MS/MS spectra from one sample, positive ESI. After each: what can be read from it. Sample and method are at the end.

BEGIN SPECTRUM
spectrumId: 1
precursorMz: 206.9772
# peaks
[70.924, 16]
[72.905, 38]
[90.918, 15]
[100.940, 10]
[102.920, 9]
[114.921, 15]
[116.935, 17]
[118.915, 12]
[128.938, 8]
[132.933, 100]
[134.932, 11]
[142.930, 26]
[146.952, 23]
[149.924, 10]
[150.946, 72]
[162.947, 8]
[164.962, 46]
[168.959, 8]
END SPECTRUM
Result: Reads as inorganic or metal-containing ion. tR 574 s.

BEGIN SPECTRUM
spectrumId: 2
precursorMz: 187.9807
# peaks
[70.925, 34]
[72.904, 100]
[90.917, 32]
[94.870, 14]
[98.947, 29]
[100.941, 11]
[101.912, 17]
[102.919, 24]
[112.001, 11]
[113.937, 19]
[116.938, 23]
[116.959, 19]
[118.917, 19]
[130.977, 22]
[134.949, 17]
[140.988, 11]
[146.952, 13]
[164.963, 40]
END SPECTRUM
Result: Reads as inorganic or metal-containing ion. tR 584 s.

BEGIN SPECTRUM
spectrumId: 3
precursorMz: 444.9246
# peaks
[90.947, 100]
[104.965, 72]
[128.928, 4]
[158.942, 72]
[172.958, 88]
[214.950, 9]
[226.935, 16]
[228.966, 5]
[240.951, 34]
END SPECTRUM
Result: Reads as inorganic or metal-containing ion. tR 562 s.

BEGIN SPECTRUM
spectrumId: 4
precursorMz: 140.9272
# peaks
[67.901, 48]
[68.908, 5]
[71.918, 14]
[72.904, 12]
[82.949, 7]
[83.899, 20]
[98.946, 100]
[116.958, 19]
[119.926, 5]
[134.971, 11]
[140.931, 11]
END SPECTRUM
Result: Reads as inorganic or metal-containing ion. tR 579 s.

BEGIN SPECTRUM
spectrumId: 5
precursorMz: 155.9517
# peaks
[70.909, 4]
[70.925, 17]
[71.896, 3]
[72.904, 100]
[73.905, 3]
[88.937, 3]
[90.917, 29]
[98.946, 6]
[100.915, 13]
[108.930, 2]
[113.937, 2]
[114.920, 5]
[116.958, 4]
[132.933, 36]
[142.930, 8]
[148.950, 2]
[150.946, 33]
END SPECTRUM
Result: Reads as inorganic or metal-containing ion. tR 574 s.

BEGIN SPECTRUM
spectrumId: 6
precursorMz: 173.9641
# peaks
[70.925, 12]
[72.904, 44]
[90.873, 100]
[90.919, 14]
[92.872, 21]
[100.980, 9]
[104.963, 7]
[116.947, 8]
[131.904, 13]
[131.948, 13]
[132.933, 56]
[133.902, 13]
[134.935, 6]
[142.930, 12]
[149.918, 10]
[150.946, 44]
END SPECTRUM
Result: Reads as inorganic or metal-containing ion. tR 569 s.

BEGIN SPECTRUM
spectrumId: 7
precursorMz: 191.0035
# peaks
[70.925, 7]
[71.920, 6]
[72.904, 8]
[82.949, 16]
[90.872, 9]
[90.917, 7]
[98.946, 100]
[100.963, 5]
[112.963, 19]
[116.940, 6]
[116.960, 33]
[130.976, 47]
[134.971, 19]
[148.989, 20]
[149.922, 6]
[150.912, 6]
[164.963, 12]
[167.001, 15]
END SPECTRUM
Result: Reads as inorganic or metal-containing ion. tR 579 s.

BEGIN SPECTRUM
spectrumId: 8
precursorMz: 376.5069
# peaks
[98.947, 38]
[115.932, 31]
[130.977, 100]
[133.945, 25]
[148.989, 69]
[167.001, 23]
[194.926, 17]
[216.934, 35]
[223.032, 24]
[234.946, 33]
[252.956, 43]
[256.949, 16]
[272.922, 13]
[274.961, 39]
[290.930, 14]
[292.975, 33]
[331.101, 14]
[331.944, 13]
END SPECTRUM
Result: Reads as inorganic or metal-containing ion. tR 579 s.

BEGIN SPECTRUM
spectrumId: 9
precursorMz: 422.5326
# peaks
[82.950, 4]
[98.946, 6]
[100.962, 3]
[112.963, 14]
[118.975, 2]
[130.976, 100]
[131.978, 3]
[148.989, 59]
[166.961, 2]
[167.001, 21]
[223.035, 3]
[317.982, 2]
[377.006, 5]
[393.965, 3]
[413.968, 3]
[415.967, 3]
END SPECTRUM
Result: Reads as inorganic or metal-containing ion. tR 585 s.

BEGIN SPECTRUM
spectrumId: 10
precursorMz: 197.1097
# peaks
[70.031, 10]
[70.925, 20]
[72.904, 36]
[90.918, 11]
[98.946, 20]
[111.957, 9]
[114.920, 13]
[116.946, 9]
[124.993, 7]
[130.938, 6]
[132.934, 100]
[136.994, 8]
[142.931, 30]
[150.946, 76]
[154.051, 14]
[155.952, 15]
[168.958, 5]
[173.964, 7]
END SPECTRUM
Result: Reads as inorganic or metal-containing ion. A better scan would help confirm this. tR 591 s.

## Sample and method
Species named by the depositors: Skin microbe isolates
Acquired on: impact HD
Preparation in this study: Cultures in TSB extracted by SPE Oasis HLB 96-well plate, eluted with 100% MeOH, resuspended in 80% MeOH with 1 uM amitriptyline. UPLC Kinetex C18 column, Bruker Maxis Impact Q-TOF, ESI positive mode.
Sample: extract: SPE HLB, 100% MeOH elution; medium: TSB; setting: human skin isolate; material: culture extract of skin isolate
Title: Human Skin Microbiome Isolates
Tags: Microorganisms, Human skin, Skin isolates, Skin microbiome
